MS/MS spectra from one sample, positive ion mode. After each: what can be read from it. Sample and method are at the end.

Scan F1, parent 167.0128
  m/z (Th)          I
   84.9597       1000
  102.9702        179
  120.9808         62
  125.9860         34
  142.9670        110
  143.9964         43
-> Likely inorganic or metal-containing ion. Elutes at 262 s.

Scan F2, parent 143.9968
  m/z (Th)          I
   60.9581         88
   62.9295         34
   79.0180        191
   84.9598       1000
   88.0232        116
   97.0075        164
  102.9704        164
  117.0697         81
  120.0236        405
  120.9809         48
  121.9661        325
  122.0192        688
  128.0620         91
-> Likely inorganic or metal-containing ion. A better scan would help confirm this. Elutes at 246 s.

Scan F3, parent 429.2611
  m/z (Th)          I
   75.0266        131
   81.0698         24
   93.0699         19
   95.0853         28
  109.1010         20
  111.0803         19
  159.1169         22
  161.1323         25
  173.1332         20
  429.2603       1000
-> Tentative composition C24H38NaO5+. Elutes at 292 s.
Peaks:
  429.2603 precursor
  173.1332 C13H17+
  161.1323 C12H17+
  159.1169 C12H15+
  111.0803 C7H11O+
  109.1010 C8H13+
  95.0853 C7H11+
  93.0699 C7H9+
  81.0698 C6H9+

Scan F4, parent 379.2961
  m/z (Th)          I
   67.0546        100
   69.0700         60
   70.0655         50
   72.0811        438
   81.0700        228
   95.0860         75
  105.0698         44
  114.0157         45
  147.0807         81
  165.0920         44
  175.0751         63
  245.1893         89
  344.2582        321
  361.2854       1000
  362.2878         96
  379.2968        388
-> Ion C22H39N2O3+, likely [M+H]+ of C22H38N2O3; structure open. Elutes at 277 s.
Peaks:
  379.2968 precursor
  361.2854 C22H37N2O2+ loss of H2O
  344.2582 C22H34NO2+ loss of H2O + NH3
  245.1893 C17H25O+ loss of C5H14N2O2
  175.0751 C11H11O2+
  147.0807 C10H11O+
  105.0698 C8H9+
  95.0860 C7H11+
  81.0700 C6H9+
  72.0811 C4H10N+
  70.0655 C4H8N+
  69.0700 C5H9+
  67.0546 C5H7+

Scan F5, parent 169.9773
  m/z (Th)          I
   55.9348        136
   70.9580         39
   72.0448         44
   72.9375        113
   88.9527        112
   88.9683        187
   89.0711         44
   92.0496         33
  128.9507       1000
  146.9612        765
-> Likely inorganic or metal-containing ion. Elutes at 245 s.

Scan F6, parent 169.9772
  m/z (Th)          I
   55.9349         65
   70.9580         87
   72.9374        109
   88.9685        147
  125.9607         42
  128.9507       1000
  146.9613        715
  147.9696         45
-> Likely inorganic or metal-containing ion. Elutes at 288 s.

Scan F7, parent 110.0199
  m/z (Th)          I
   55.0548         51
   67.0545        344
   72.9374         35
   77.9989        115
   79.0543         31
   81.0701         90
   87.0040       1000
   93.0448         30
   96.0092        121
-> Reads as magnesium adduct ion (MgC2H4N3O+). A better scan would help confirm this. Elutes at 265 s.

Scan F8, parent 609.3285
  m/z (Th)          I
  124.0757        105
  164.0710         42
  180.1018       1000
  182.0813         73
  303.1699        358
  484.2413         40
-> Ion C33H45N4O7+, likely [M+H]+ of C33H44N4O7; structure open. Likely class: Tetrapyrroles and derivatives. Elutes at 255 s.
Peaks:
  303.1699 C17H23N2O3+
  182.0813 C9H12NO3+
  180.1018 C10H14NO2+
  164.0710 C9H10NO2+
  124.0757 C7H10NO+
Ranked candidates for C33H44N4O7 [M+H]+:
  CCC1=C(C)C(Cc2[nH]c(Cc3[nH]c(CC4NC(=O)C(C)=C4CCO)c(C)c3CCC(=O)O)c(CCC(=O)O)c2C)NC1=O: 30%
  CC=C1C(=O)NC(Cc2[nH]c(Cc3[nH]c(=CC4NC(=O)C(C)C4CC)c(=CO)c3CCC(=O)O)c(CCC(=O)O)c2C)C1C: 4%
  CCC1C(=O)NC(Cc2[nH]c(Cc3[nH]c(C=C4NC(=O)C(C)C4CC)c(C)c3CCC(=O)O)c(CCC(=O)O)c2C)C1=CO: 4%
  not listed: 62%

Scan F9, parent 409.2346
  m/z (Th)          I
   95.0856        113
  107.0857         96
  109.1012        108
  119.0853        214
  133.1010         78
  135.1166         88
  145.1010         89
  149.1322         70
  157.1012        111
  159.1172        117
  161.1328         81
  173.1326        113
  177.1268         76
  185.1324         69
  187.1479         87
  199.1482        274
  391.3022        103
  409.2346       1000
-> Tentatively Bufalin, CC12CCC(O)CC1CCC1C2CCC2(C)C(c3ccc(=O)oc3)CCC12O (C24H34O4, [M+Na]+). Elutes at 289 s.
Peaks:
  409.2346 precursor
  199.1482 C15H19+
  187.1479 C14H19+
  185.1324 C14H17+
  177.1268 C12H17O+
  173.1326 C13H17+
  161.1328 C12H17+
  159.1172 C12H15+
  157.1012 C12H13+
  149.1322 C11H17+
  145.1010 C11H13+
  135.1166 C10H15+
  133.1010 C10H13+
  119.0853 C9H11+
  109.1012 C8H13+
  107.0857 C8H11+
  95.0856 C7H11+
Ranked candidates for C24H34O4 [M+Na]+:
  Bufalin, CC12CCC(O)CC1CCC1C2CCC2(C)C(c3ccc(=O)oc3)CCC12O: 55%
  not listed: 45%

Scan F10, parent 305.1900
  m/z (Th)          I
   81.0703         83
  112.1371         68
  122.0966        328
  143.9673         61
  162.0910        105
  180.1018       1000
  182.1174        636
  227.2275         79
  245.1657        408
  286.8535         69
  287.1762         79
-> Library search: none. No formula scored well. Fragments with one fitting formula: 81.0703 C6H9+. Elutes at 238 s.

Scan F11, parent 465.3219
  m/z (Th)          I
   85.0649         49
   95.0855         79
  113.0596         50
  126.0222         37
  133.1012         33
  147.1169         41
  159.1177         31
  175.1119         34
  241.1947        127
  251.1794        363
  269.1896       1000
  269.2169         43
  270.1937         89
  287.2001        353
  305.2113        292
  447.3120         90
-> Ion C27H45O6+, likely [M+H]+ of C27H44O6; structure open. Likely class: Steroids and steroid derivatives. Elutes at 289 s.
Peaks:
  447.3120 C27H43O5+ loss of H2O
  305.2113 C19H29O3+ loss of C8H16O3
  287.2001 C19H27O2+ loss of C8H18O4
  251.1794 C19H23+
  241.1947 C18H25+
  147.1169 C11H15+
  113.0596 C6H9O2+
  95.0855 C7H11+
  85.0649 C5H9O+
Ranked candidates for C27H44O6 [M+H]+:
  atroviolacegenin, CC1C2C(CC3C4CC(O)C5CC(O)C(O)CC5(C)C4CCC32C)OC12CCC(CO)CO2: 30%
  not listed: 70%

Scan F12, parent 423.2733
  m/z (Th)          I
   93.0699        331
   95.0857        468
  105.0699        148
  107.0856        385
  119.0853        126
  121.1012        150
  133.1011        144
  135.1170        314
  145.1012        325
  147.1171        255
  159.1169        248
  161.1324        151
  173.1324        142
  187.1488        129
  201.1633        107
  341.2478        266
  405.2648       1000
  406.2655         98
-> Composition C24H39O6+; not identified further. A better scan would help confirm this. Elutes at 293 s.
Peaks:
  405.2648 C24H37O5+ loss of H2O
  341.2478 C23H33O2+ loss of CH6O4
  201.1633 C15H21+
  187.1488 C14H19+
  173.1324 C13H17+
  161.1324 C12H17+
  159.1169 C12H15+
  147.1171 C11H15+
  145.1012 C11H13+
  135.1170 C10H15+
  133.1011 C10H13+
  121.1012 C9H13+
  119.0853 C9H11+
  107.0856 C8H11+
  105.0699 C8H9+
  95.0857 C7H11+
  93.0699 C7H9+

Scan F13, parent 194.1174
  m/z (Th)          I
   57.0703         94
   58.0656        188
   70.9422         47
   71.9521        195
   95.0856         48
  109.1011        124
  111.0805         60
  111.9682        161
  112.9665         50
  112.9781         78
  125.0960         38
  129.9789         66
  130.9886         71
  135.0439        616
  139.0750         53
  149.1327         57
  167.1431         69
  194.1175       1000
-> Ion C11H16NO2+, likely [M]+ of C11H16NO2; structure open. Elutes at 286 s.
Peaks:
  194.1175 precursor
  139.0750 C8H11O2+ loss of C3H5N
  135.0439 C8H7O2+ loss of C3H9N
  125.0960 C8H13O+ loss of C3H3NO
  111.0805 C7H11O+ loss of C4H5NO
  109.1011 C8H13+ loss of C3H3NO2
  95.0856 C7H11+ loss of C4H5NO2
  58.0656 C3H8N+ loss of C8H8O2
  57.0703 C4H9+ loss of C7H7NO2
Ranked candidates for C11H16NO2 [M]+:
  (4-carboxyphenyl)methyl-trimethylazanium, C[N+](C)(C)Cc1ccc(C(=O)O)cc1: 48%
  (3-carboxyphenyl)methyl-trimethylazanium, C[N+](C)(C)Cc1cccc(C(=O)O)c1: 3%
  not listed: 49%

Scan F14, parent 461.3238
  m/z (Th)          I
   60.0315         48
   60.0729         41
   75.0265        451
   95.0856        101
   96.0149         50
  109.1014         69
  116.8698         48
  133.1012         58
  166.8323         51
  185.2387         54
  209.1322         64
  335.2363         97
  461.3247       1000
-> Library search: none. No formula scored well. Fragments with one fitting formula: 133.1012 C10H13+, 109.1014 C8H13+, 95.0856 C7H11+. Elutes at 289 s.

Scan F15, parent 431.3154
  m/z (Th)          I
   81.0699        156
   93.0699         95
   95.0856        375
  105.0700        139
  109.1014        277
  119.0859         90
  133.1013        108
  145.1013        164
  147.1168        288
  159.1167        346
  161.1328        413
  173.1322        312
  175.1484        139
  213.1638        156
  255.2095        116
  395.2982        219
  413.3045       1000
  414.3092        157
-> [M+H-2H2O]+ of C27H46O6; probably CC(CCCC(CO)C(=O)O)C1CCC2C3C(O)CC4CC(O)CCC4(C)C3CC(O)C12C or a near isomer. Likely class: Steroids and steroid derivatives. Elutes at 279 s.
Peaks:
  413.3045 C27H41O3+ loss of H2O
  213.1638 C16H21+
  175.1484 C13H19+
  173.1322 C13H17+
  161.1328 C12H17+
  159.1167 C12H15+
  147.1168 C11H15+
  145.1013 C11H13+
  133.1013 C10H13+
  119.0859 C9H11+
  109.1014 C8H13+
  105.0700 C8H9+
  95.0856 C7H11+
  93.0699 C7H9+
  81.0699 C6H9+
Ranked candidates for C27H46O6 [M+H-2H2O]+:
  CC(CCCC(CO)C(=O)O)C1CCC2C3C(O)CC4CC(O)CCC4(C)C3CC(O)C12C: 31%
  CC(CCC(O)C(C)C(=O)O)C1CCC2C3C(O)CC4CC(O)CCC4(C)C3CC(O)C12C: 7%
  CC(CC(O)CC(C)C1CCC2C3C(O)CC4CC(O)CCC4(C)C3CC(O)C12C)C(=O)O: 4%
  not listed: 58%

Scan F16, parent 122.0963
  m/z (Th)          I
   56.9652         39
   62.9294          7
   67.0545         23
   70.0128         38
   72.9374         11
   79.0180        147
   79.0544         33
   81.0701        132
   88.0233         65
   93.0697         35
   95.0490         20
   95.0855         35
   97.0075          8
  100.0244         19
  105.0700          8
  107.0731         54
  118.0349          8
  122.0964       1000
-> Composition C8H12N+; not identified further. Elutes at 247 s.

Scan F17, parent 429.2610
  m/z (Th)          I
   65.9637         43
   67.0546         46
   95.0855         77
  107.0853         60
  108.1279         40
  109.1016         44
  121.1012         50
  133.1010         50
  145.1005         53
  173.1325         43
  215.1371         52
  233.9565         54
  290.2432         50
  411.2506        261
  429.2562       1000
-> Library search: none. Candidate ion formulas, none certain: C19H42O8P+ (75% of fragment height). Top candidate: [M+H]+ of C19H41O8P. Assuming C19H42O8P+: assigned ions: 411.2506 C19H40O7P+, 173.1325 C13H17+, 145.1005 C11H13+, 133.1010 C10H13+, 121.1012 C9H13+, 109.1016 C8H13+, 107.0853 C8H11+, 95.0855 C7H11+, 67.0546 C5H7+. Mass differences fit H2O to 411.2506. Elutes at 262 s.

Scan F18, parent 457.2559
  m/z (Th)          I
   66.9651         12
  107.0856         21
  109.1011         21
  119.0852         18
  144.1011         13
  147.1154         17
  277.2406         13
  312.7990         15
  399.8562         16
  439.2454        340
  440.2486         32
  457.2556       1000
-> Ion C25H38NaO6+, likely [M+Na]+ of C25H38O6; structure open. Elutes at 251 s.
Peaks:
  457.2556 precursor
  439.2454 C25H36NaO5+ loss of H2O
  119.0852 C9H11+
  109.1011 C8H13+
  107.0856 C8H11+

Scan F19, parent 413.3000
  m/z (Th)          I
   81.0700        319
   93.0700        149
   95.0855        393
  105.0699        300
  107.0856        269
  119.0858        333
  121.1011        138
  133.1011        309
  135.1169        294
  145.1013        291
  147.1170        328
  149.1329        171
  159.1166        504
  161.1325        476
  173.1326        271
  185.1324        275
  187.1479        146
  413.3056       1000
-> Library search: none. Candidate ion formulas, none certain: C22H41N2O5+ (100% of fragment height). Fragments with one fitting formula: 173.1326 C13H17+, 161.1325 C12H17+, 159.1166 C12H15+, 149.1329 C11H17+, 147.1170 C11H15+, 145.1013 C11H13+, 135.1169 C10H15+, 133.1011 C10H13+, 121.1011 C9H13+, 119.0858 C9H11+, 107.0856 C8H11+, 105.0699 C8H9+, 95.0855 C7H11+, 93.0700 C7H9+, 81.0700 C6H9+. Elutes at 277 s.

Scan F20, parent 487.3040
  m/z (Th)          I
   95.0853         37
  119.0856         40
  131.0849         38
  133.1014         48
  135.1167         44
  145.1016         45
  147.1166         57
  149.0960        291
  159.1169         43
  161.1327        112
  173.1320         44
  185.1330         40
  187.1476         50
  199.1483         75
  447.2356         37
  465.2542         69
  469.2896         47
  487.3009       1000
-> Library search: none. Candidate ion formulas, none certain: C29H43O6+ (82% of fragment height). Assuming C29H43O6+: assigned ions: 199.1483 C15H19+, 187.1476 C14H19+, 185.1330 C14H17+, 173.1320 C13H17+, 161.1327 C12H17+, 159.1169 C12H15+, 149.0960 C10H13O+, 147.1166 C11H15+, 145.1016 C11H13+, 135.1167 C10H15+, 133.1014 C10H13+, 131.0849 C10H11+, 119.0856 C9H11+, 95.0853 C7H11+. Elutes at 275 s.

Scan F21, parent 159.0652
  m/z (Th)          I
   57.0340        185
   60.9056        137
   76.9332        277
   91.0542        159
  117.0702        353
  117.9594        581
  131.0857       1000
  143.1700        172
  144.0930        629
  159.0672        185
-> Tentative composition C7H11O4+. A better scan would help confirm this. Elutes at 240 s.

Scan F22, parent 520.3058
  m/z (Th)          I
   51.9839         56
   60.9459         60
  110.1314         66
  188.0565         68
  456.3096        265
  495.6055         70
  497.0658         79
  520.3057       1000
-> Tentative composition C27H47NNaO5S+. A better scan would help confirm this. Elutes at 262 s.

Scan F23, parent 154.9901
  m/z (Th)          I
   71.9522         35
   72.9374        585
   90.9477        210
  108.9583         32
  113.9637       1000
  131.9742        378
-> Likely inorganic or metal-containing ion. Elutes at 279 s.

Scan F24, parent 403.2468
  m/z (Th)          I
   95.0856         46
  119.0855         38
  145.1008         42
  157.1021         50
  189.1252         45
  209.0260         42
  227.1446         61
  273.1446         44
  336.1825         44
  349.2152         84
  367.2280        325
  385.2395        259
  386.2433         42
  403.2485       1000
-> Composition C24H35O5+; not identified further. Likely class: Steroids and steroid derivatives. A better scan would help confirm this. Elutes at 248 s.
Peaks:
  403.2485 precursor
  367.2280 C24H31O3+ loss of 2 H2O
  349.2152 C24H29O2+ loss of 3 H2O
  157.1021 C12H13+
  145.1008 C11H13+
  119.0855 C9H11+
  95.0856 C7H11+
Ranked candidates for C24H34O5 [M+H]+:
  Dehydrocholic acid, CC(CCC(=O)O)C1CCC2C3C(=O)CC4CC(=O)CCC4(C)C3CC(=O)C12C: 27%
  CC(CCC(=O)O)CC12CCCC1C1C(=O)CC3CC(=O)CCC3(C)C1CC2=O: 3%
  not listed: 70%

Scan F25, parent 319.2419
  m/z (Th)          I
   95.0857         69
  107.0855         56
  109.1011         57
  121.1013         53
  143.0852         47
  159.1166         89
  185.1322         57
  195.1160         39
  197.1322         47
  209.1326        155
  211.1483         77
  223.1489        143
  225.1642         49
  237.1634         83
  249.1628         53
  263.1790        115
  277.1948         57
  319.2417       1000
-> Tentative composition C24H31+. Elutes at 273 s.
Peaks:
  319.2417 precursor
  277.1948 C21H25+ loss of C3H6
  263.1790 C20H23+ loss of C4H8
  249.1628 C19H21+ loss of C5H10
  237.1634 C18H21+ loss of C6H10
  225.1642 C17H21+ loss of C7H10
  223.1489 C17H19+ loss of C7H12
  211.1483 C16H19+ loss of C8H12
  209.1326 C16H17+ loss of C8H14
  197.1322 C15H17+ loss of C9H14
  195.1160 C15H15+ loss of C9H16
  185.1322 C14H17+ loss of C10H14
  159.1166 C12H15+ loss of C12H16
  143.0852 C11H11+ loss of C13H20
  121.1013 C9H13+ loss of C15H18
  109.1011 C8H13+
  107.0855 C8H11+
  95.0857 C7H11+

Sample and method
Organism: Rattus
Instrument: Q Exactive
Preparation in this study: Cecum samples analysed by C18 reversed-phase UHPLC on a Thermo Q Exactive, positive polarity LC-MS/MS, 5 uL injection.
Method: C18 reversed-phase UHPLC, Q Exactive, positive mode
Material: cecum
Title: SEED - Rat Cecum
Accession: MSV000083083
